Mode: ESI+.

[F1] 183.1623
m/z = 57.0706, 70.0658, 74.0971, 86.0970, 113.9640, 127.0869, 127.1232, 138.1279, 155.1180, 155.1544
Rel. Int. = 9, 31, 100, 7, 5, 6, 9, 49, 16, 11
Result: Small ions: 155.1544 C9H19N2+, 138.1279 C9H16N+, 127.1232 C7H15N2+, 86.0970 C5H12N+. No confident formula. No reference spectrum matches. Elutes at 1.6 min.

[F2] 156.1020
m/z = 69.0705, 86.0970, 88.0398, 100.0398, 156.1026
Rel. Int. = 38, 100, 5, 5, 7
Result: C8H14NO2+; most likely C8H13NO2 as [M+H]+. No structure assigned. Confidence 0.86. Elutes at 1.6 min.
Peaks: 156.1026 precursor; 100.0398 C4H6NO2+ (C4H8 lost); 88.0398 C3H6NO2+ (C5H8 lost); 86.0970 C5H12N+ (C3H2O2 lost); 69.0705 C5H9+ (C3H5NO2 lost)
Chance of each structure for C8H13NO2 [M+H]+: 2-butan-2-yl-3-hydroxy-1,2-dihydropyrrol-5-one, CCC(C)C1NC(=O)C=C1O 0.08; 3-hydroxy-2-(2-methylpropyl)-1,2-dihydropyrrol-5-one, CC(C)CC1NC(=O)C=C1O 0.05; not listed 0.87

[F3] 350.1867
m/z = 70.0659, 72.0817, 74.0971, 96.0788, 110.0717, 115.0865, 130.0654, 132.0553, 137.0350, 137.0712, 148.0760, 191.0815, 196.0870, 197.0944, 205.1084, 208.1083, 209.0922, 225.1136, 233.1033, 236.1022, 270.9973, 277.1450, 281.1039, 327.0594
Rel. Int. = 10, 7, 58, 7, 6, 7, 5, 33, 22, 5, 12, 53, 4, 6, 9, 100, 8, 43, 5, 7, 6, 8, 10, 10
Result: Small ions: 130.0654 C9H8N+, 115.0865 C5H11N2O+, 110.0717 C5H8N3+. No confident formula. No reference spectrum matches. Elutes at 1.6 min.

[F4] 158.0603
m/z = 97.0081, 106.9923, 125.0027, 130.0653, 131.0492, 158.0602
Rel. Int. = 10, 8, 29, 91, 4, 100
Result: Best ion formula, uncertain: C10H8NO+. Confidence 0.59. Elutes at 1.6 min.
Peaks: 158.0602 precursor; 131.0492 C9H7O+ (HCN lost); 130.0653 C9H8N+ (CO lost)
Chance of each structure for C10H9NO2 [M+H-H2O]+: Indole-3-acetic acid, O=C(O)Cc1c[nH]c2ccccc12 0.29; not listed 0.71

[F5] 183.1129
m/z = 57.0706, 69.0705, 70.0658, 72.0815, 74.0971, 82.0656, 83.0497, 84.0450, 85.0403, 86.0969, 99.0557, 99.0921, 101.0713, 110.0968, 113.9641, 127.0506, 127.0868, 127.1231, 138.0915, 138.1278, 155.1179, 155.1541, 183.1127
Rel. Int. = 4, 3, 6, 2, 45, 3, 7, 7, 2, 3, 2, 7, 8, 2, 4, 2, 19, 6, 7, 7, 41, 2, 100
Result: Best ion formula, uncertain: C9H15N2O2+. May be an in-source fragment. Confidence 0.59. Elutes at 1.6 min.
Peaks: 183.1127 precursor; 155.1179 C8H15N2O+ (CO lost); 138.0915 C8H12NO+ (CH3NO lost); 127.1231 C7H15N2+ (C2O2 lost); 127.0868 C6H11N2O+ (C3H4O lost); 127.0506 C5H7N2O2+ (C4H8 lost); 110.0968 C7H12N+ (C2H3NO2 lost); 101.0713 C4H9N2O+ (C5H6O lost); 99.0921 C5H11N2+ (C4H4O2 lost); 99.0557 C4H7N2O+ (C5H8O lost); 86.0969 C5H12N+ (C4H3NO2 lost); 85.0403 C3H5N2O+ (C6H10O lost); 84.0450 C4H6NO+ (C5H9NO lost); 83.0497 C5H7O+; 82.0656 C5H8N+; 74.0971 C4H12N+; 72.0815 C4H10N+; 70.0658 C4H8N+; 69.0705 C5H9+; 57.0706 C4H9+

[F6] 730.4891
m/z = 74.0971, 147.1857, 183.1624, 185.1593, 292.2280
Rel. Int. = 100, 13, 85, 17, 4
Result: Small ions: 74.0971 C4H12N+. Formula candidates: C42H68NO9+, score 0.48. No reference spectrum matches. Elutes at 1.7 min.

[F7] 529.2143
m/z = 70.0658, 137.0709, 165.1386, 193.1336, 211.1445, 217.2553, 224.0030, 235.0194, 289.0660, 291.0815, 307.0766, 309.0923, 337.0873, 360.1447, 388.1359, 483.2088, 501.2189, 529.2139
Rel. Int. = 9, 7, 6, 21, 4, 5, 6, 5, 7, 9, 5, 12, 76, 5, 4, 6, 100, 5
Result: Neutral losses: CO to 501.2189. Small ions: 165.1386 C10H17N2+, 137.0709 C7H9N2O+. No confident formula. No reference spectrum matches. Elutes at 1.7 min.

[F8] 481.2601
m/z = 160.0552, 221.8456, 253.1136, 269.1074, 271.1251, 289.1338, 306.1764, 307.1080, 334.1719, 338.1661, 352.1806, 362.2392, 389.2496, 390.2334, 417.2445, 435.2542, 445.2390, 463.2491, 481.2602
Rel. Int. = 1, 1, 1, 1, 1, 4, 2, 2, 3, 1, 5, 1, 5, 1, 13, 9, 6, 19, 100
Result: Neutral losses: H2O to 463.2491, 2 H2O to 445.2390, CH2O2 to 435.2542, CH2O2 + H2O to 417.2445. No confident formula. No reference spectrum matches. Elutes at 1.7 min.

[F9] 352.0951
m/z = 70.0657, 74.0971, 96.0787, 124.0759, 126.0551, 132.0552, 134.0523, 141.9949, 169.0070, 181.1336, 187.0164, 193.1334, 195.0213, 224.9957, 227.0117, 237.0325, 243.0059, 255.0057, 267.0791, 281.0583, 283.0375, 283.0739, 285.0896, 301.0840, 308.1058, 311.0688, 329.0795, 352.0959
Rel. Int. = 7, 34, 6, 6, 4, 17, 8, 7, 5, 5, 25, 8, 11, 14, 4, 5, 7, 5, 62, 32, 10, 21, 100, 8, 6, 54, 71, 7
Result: Probably not a sample metabolite as such: iron adduct ion, FeC14H22N3O4+. Confidence 0.89. Elutes at 1.7 min.

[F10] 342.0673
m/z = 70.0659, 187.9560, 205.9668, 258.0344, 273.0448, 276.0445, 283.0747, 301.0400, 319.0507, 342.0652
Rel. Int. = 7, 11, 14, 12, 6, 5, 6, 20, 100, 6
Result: Reads as metal adduct ion. Confidence 0.69. Elutes at 1.7 min.

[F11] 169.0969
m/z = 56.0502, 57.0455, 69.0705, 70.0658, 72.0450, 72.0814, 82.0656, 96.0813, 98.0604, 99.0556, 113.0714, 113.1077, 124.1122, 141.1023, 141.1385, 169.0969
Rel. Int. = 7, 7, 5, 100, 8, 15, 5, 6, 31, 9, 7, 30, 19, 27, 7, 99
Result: C8H13N2O2+; most likely C8H12N2O2 as [M+H]+. No structure assigned. Confidence 0.85. Elutes at 1.7 min.
Peaks: 169.0969 precursor; 141.1023 C7H13N2O+ (CO lost); 113.1077 C6H13N2+ (C2O2 lost); 113.0714 C5H9N2O+ (C3H4O lost); 99.0556 C4H7N2O+ (C4H6O lost); 98.0604 C5H8NO+ (C3H5NO lost); 96.0813 C6H10N+ (C2H3NO2 lost); 82.0656 C5H8N+ (C3H5NO2 lost); 72.0814 C4H10N+ (C4H3NO2 lost); 72.0450 C3H6NO+ (C5H7NO lost); 70.0658 C4H8N+ (C4H5NO2 lost); 69.0705 C5H9+; 57.0455 C2H5N2+; 56.0502 C3H6N+
Chance of each structure for C8H12N2O2 [M+H]+: Cyclo(-Ala-Pro), CC1N=C(O)C2CCCN2C1=O 0.37; 3-methyl-6-propan-2-ylidenepiperazine-2,5-dione, CC(C)=C1NC(=O)C(C)NC1=O 0.03; not listed 0.60

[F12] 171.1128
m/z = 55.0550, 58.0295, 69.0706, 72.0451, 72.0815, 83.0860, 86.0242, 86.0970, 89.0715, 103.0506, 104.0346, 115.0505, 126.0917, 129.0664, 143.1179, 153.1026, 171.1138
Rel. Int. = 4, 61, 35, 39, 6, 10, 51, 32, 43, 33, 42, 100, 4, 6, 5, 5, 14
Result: C8H15N2O2+; most likely C8H14N2O2 as [M+H]+. No structure assigned. Confidence 0.82. Elutes at 1.7 min.
Peaks: 171.1138 precursor; 153.1026 C8H13N2O+ (H2O lost); 143.1179 C7H15N2O+ (CO lost); 129.0664 C5H9N2O2+ (C3H6 lost); 126.0917 C7H12NO+ (CH3NO lost); 115.0505 C4H7N2O2+ (C4H8 lost); 103.0506 C3H7N2O2+ (C5H8 lost); 89.0715 C3H9N2O+ (C5H6O lost); 86.0970 C5H12N+ (C3H3NO2 lost); 86.0242 C3H4NO2+ (C5H11N lost); 83.0860 C6H11+ (C2H4N2O2 lost); 72.0815 C4H10N+ (C4H5NO2 lost); 72.0451 C3H6NO+ (C5H9NO lost); 69.0706 C5H9+; 58.0295 C2H4NO+; 55.0550 C4H7+

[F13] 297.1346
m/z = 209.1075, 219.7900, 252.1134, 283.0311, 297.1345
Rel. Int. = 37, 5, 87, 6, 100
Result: Best ion formula, uncertain: C16H17N4O2+. Confidence 0.67. Elutes at 1.8 min.
Peaks: 297.1345 precursor; 252.1134 C15H14N3O+ (CH3NO lost); 209.1075 C14H13N2+ (C2H4N2O2 lost)

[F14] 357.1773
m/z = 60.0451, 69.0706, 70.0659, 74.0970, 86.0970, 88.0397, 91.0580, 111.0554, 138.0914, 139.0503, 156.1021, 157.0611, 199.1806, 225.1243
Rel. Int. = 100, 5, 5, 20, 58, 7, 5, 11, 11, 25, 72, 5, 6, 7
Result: Small ions: 156.1021 C8H14NO2+, 139.0503 C6H7N2O2+, 138.0914 C8H12NO+, 111.0554 C5H7N2O+, 88.0397 C3H6NO2+, 86.0970 C5H12N+, 74.0970 C4H12N+. Possible markers: 86.0970 (leucine or isoleucine immonium). No confident formula. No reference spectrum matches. Elutes at 1.8 min.

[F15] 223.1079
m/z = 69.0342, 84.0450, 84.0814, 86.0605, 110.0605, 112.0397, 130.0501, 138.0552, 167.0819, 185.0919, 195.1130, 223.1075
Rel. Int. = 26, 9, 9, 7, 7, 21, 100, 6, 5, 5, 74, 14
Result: Best ion formula, uncertain: C11H15N2O3+. Confidence 0.72. Elutes at 1.8 min.
Peaks: 223.1075 precursor; 195.1130 C10H15N2O2+ (CO lost); 185.0919 C8H13N2O3+ (C3H2 lost); 167.0819 C8H11N2O2+ (C3H4O lost); 138.0552 C7H8NO2+ (C4H7NO lost); 130.0501 C5H8NO3+ (C6H7N lost); 112.0397 C5H6NO2+; 110.0605 C6H8NO+; 86.0605 C4H8NO+; 84.0814 C5H10N+; 84.0450 C4H6NO+; 69.0342 C4H5O+

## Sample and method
Organism or sample type: Bacillus subtilis
Study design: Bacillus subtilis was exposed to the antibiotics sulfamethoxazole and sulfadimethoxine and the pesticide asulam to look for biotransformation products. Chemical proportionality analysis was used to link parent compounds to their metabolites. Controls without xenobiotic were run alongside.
This injection: treatment: sulfadimethoxine
Project: ChemProp2-Xenobiotic Metabolism
